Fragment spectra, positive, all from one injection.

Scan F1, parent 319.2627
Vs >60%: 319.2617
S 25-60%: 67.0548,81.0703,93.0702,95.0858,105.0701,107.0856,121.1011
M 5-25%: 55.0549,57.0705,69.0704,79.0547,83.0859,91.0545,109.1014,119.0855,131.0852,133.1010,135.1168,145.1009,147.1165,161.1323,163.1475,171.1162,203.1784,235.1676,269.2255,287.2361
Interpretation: Tentatively the lipid FA 20:3;O methyl ester (C21H36O3, [M+H-H2O]+). RT = 6.8 min.
Fragment ions: 55.0549 C4H7+; 57.0705 C4H9+; 67.0548 C5H7+; 69.0704 C5H9+; 79.0547 C6H7+; 81.0703 C6H9+; 83.0859 C6H11+; 91.0545 C7H7+; 93.0702 C7H9+; 95.0858 C7H11+; 105.0701 C8H9+; 107.0856 C8H11+; 109.1014 C8H13+; 119.0855 C9H11+; 121.1011 C9H13+; 131.0852 C10H11+; 133.1010 C10H13+; 135.1168 C10H15+; 145.1009 C11H13+; 147.1165 C11H15+; 161.1323 C12H17+; 163.1475 C12H19+; 171.1162 C13H15+; 269.2255 C20H29+ (CH6O2 lost); 287.2361 C20H31O+ (CH4O lost); 319.2617 C21H35O2+ (precursor)

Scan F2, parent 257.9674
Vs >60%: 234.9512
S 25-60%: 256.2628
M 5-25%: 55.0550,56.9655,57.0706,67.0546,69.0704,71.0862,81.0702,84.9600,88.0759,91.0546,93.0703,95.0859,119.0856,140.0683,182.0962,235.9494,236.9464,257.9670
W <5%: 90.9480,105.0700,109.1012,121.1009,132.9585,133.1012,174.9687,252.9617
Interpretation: Reads as inorganic or metal-containing ion. A better scan would help confirm this. RT = 6.8 min

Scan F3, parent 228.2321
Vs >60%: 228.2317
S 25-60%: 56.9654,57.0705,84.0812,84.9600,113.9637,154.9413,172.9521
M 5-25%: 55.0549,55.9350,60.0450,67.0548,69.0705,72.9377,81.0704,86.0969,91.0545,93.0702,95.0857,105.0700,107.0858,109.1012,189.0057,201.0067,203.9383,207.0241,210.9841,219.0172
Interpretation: Best ion formula, uncertain: C14H30NO+. RT = 6.8 min

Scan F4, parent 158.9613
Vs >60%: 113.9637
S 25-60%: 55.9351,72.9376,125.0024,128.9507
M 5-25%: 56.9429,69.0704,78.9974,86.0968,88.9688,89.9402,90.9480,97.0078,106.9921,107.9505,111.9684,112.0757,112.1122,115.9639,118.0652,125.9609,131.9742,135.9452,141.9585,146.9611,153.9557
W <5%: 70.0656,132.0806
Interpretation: Reads as inorganic or metal-containing ion. RT = 6.8 min

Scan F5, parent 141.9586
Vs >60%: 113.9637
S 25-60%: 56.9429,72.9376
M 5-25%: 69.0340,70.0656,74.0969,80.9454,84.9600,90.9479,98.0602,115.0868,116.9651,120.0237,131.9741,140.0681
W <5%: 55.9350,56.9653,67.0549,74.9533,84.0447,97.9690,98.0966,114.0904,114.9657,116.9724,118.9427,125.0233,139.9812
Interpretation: Likely iron adduct ion: FeC3H4NO2+. RT = 6.8 min

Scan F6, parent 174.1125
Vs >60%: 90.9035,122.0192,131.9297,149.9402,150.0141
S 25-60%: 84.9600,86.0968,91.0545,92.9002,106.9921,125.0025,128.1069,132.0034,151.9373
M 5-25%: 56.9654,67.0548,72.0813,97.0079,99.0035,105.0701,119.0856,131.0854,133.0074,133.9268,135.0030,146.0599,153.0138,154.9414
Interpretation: Best ion formula, uncertain: C8H16NO3+. This spectrum alone may not be enough to confirm it. Much of the strong signal is not assigned to this ion. RT = 6.8 min

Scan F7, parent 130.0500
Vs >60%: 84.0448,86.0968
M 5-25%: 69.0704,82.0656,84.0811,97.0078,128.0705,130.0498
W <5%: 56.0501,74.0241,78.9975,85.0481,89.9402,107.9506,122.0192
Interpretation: Likely Pyroglutamic acid, O=C1CCC(C(=O)O)N1 or a close isomer (C5H7NO3, [M+H]+). Class: Carboxylic acids and derivatives. RT = 6.8 min.
Ranked candidates for C5H7NO3 [M+H]+: Pyroglutamic acid, O=C1CCC(C(=O)O)N1, p=0.42; 4-hydroxy-2,3-dihydro-1H-pyrrole-2-carboxylic acid, O=C(O)C1CC(O)=CN1, p=0.03; not listed, p=0.55
Fragment ions: 84.0448 C4H6NO+ (CH2O2 lost); 130.0498 C5H8NO3+ (precursor)

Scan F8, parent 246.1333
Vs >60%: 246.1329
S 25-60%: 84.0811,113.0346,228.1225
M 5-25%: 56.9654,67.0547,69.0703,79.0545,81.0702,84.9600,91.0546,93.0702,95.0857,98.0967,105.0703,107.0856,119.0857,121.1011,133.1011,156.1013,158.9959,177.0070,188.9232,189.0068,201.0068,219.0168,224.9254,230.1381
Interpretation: Best ion formula, uncertain: C11H20NO5+. Another ion of the same compound would help confirm this. RT = 6.9 min.
Fragment ions: 67.0547 C5H7+; 69.0703 C5H9+; 79.0545 C6H7+; 81.0702 C6H9+; 84.0811 C5H10N+; 91.0546 C7H7+; 93.0702 C7H9+; 95.0857 C7H11+; 98.0967 C6H12N+; 105.0703 C8H9+; 107.0856 C8H11+; 119.0857 C9H11+; 121.1011 C9H13+; 133.1011 C10H13+; 156.1013 C8H14NO2+ (C3H6O3 lost); 228.1225 C11H18NO4+ (H2O lost); 246.1329 C11H20NO5+ (precursor)

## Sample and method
Organism or sample type: Mus musculus
Instrument: Q Exactive Plus
Study design: Mice infected with Trypanosoma cruzi were treated with carnitine, benznidazole or vehicle, and compared with uninfected mice. Liver and oesophagus metabolomes were profiled at day 17 after infection to test how carnitine supplementation alters infection-induced metabolic changes.
Treatment: infected, vehicle (water)
Material: liver
Time: 17 days after infection
Strain: C3H/HeJ
Method: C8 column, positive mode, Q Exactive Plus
Health: acute Chagas disease
Study: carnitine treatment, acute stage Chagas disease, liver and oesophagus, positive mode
